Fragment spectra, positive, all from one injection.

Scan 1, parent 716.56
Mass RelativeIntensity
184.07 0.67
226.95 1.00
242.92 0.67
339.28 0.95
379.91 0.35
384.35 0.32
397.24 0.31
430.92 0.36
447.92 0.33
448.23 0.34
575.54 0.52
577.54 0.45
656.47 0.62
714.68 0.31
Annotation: Best ion formula, uncertain: C40H79NO7P+. A better scan would help confirm this. RT = 739 s

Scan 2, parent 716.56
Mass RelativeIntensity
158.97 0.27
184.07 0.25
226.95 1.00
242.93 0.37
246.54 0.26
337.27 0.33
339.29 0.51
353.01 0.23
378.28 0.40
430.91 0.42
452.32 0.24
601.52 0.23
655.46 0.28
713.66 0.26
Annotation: Best ion formula, uncertain: C40H79NO7P+. A better scan would help confirm this. RT = 775 s

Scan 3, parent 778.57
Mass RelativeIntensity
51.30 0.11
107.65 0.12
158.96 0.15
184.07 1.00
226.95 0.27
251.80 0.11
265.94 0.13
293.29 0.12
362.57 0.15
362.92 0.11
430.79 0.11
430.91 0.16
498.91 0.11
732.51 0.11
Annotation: Best ion formula, uncertain: C45H81NO7P+. The call may need more than this one scan. RT = 776 s

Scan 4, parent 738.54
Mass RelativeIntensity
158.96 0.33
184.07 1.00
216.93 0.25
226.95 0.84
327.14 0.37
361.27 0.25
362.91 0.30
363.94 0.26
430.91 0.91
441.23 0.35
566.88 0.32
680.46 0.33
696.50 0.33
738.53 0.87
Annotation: Best ion formula, uncertain: C40H78NNaO7P+. Another ion of the same compound would help confirm this. RT = 777 s

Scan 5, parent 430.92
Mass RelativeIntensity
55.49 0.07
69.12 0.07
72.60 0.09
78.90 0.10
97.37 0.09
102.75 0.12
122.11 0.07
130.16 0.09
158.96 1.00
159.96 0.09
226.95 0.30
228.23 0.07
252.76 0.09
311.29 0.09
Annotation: Reads as inorganic or metal-containing ion. A better scan would help confirm this. Confidence 0.66. RT = 786 s

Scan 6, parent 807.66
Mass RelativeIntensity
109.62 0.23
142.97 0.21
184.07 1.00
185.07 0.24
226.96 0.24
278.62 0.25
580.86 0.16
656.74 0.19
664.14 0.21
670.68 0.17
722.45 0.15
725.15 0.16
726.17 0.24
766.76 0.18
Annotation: Best ion formula, uncertain: C44H92N2O8P+. A better scan would help confirm this. RT = 807 s

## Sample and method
Organism listed for the study: Bryozoan and Tunicates
Instrument: maXis
Study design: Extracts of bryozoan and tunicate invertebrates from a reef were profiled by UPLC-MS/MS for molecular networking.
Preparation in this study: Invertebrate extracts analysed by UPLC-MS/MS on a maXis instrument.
Method: UPLC-MS/MS, maXis
Material: invertebrate extract (bryozoan or tunicate)
Title: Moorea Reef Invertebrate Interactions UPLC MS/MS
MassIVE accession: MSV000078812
